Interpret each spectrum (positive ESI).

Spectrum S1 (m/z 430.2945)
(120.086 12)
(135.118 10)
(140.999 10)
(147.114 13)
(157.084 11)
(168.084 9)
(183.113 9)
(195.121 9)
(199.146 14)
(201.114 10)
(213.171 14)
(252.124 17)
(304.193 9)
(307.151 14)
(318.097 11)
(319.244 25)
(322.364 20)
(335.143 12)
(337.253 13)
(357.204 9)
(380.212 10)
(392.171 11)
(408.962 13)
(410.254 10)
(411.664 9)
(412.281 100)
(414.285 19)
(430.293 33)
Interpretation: Tentative composition C26H40NO4+. Estimated probability 0.59. It comes off at 4.4 min.
Fragment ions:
  430.293: C26H40NO4+ (precursor)
  412.281: C26H38NO3+ (loss of H2O)
  357.204: C22H29O4+ (loss of C4H11N)
  337.253: C24H33O+ (loss of C2H7NO3)
  252.124: C13H18NO4+
  199.146: C15H19+
  157.084: C8H13O3+
  147.114: C11H15+

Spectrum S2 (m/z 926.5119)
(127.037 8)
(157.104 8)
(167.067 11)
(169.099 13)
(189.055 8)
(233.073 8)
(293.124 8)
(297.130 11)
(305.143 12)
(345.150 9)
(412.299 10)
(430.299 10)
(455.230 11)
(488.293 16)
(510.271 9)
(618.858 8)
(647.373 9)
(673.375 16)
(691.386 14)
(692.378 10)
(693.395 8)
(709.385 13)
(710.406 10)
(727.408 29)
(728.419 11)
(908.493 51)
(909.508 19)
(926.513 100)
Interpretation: [M+H]+ of C47H75NO17; best candidate, uncertain: Nystatin, CC1C=CC=CCCC=CC=CC=CC=CC(OC2OC(C)C(O)C(N)C2O)CC2OC(O)(CC(O)C(O)CCC(O)CC(O)CC(O)CC(=O)OC(C)C(C)C1O)CC(O)C2C(=O)O. Estimated probability 0.58. It comes off at 4.4 min.
Fragment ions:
  926.513: C47H76NO17+ (precursor)
  908.493: C47H74NO16+ (loss of H2O)
  728.419: C37H62NO13+
  727.408: C34H63O16+
  693.395: C34H61O14+
  692.378: C33H58NO14+
  691.386: C34H59O14+
  673.375: C34H57O13+
  647.373: C36H55O10+
  510.271: C26H40NO9+
  455.230: C34H31O+
  297.130: C15H21O6+
  189.055: C11H9O3+
  169.099: C13H13+
  127.037: C6H7O3+
Possible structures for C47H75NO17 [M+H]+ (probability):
  Nystatin, CC1C=CC=CCCC=CC=CC=CC=CC(OC2OC(C)C(O)C(N)C2O)CC2OC(O)(CC(O)C(O)CCC(O)CC(O)CC(O)CC(=O)OC(C)C(C)C1O)CC(O)C2C(=O)O: 58%
  something else: 42%

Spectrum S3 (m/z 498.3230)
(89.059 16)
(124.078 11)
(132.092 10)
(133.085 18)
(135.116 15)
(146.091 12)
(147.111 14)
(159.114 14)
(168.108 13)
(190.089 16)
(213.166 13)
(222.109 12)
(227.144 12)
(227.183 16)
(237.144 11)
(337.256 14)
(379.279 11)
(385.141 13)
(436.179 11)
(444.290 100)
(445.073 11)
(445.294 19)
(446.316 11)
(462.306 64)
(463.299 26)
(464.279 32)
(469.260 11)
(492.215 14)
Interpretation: Tentative composition C27H48NO5S+. Likely class: Steroids and steroid derivatives. Estimated probability 0.77. It comes off at 4.4 min.
Fragment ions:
  464.279: C26H42NO4S+ (loss of CH6O)
  444.290: C27H42NO2S+ (loss of 3 H2O)
  379.279: C23H39O4+
  337.256: C21H37OS+
  227.183: C14H27S+
  222.109: C12H16NO3+
  213.166: C13H25S+
  190.089: C8H16NO2S+
  159.114: C12H15+
  135.116: C10H15+

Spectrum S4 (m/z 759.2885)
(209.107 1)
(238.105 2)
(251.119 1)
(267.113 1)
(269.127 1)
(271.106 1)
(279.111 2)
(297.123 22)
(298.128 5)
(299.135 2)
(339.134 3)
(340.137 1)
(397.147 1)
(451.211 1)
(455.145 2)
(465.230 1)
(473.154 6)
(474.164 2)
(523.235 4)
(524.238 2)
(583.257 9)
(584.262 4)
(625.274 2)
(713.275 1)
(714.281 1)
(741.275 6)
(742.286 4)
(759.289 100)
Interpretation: Tentative composition C39H43N4O12+. Likely class: Tetrapyrroles and derivatives. Estimated probability 0.78. It comes off at 4.4 min.
Fragment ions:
  759.289: C39H43N4O12+ (precursor)
  741.275: C39H41N4O11+ (loss of H2O)
  713.275: C38H41N4O10+ (loss of CH2O2)
  279.111: C17H15N2O2+
  271.106: C15H15N2O3+
  269.127: C16H17N2O2+
  251.119: C16H15N2O+
  238.105: C12H16NO4+
  209.107: C14H13N2+

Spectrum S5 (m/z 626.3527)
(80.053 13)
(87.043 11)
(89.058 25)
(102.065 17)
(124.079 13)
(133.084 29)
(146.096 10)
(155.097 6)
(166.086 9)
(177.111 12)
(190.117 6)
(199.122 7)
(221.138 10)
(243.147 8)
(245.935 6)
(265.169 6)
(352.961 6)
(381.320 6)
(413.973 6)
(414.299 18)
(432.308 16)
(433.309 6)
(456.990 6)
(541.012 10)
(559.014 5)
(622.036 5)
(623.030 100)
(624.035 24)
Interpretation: Tentative composition C32H52NO11+. Some main peaks are unassigned, so the spectrum may be mixed. It comes off at 4.4 min.

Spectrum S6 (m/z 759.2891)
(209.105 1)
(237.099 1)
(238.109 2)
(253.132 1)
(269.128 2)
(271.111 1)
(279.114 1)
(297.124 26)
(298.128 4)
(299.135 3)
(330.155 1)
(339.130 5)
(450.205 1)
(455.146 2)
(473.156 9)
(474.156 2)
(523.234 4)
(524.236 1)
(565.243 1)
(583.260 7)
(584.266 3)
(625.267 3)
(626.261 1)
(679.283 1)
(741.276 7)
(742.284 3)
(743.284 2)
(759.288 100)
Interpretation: Tentative composition C39H43N4O12+. Estimated probability 0.78. It comes off at 4.4 min.
Fragment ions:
  759.288: C39H43N4O12+ (precursor)
  741.276: C39H41N4O11+ (loss of H2O)
  253.132: C16H17N2O+
  209.105: C14H13N2+

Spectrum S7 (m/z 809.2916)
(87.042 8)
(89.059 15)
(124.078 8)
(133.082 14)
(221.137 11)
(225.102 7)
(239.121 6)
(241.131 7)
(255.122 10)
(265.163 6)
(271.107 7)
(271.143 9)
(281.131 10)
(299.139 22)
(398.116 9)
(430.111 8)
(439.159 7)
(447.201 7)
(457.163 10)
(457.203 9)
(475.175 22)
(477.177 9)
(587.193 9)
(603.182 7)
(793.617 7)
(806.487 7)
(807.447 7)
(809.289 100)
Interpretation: Small ions: 89.059 C4H9O2+, 87.042 C4H7O2+. No formula scored well. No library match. It comes off at 4.4 min.

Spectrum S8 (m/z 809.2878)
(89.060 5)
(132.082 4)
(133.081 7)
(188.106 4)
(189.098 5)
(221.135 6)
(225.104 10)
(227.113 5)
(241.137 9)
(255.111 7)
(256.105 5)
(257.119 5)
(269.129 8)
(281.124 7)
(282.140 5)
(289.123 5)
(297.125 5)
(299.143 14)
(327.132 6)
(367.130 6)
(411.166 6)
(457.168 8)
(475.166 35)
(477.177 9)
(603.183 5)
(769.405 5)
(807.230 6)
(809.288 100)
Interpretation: Small ions: 89.060 C4H9O2+. No formula scored well. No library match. It comes off at 4.4 min.

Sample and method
Source: Homo sapiens
Mass spectrometer: maXis
Study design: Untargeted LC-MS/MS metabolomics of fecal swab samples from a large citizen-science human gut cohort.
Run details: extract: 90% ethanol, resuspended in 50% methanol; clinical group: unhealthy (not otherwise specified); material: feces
Data set: AmericanGut3K dataset
